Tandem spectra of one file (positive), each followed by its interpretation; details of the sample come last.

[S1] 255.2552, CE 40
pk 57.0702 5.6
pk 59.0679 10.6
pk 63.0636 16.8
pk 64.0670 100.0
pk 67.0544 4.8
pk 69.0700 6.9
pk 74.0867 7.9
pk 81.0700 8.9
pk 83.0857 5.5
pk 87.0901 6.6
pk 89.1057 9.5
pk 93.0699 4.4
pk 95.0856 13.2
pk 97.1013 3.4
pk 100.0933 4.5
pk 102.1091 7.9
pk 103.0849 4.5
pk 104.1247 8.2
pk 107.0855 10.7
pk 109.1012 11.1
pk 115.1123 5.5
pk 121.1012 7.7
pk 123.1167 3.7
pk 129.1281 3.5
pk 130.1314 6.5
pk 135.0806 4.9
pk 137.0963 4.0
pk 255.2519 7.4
Unknown. Retention 10.0 min.

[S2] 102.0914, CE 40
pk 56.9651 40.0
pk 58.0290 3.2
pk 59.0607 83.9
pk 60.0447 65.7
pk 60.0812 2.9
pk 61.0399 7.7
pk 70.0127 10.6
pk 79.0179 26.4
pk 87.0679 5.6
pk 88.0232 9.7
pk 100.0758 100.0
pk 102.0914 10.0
Composition C5H12NO+; not identified further. The spectrum may be mixed. Retention 10.0 min.

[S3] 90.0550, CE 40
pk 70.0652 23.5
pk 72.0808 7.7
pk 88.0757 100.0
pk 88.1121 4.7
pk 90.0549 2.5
No annotation. The spectrum may be mixed. Retention 10.0 min.

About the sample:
Source: Caenorhabditis elegans
Treatment: heat shock
Extract: Unfractionated
Method: positive mode
Data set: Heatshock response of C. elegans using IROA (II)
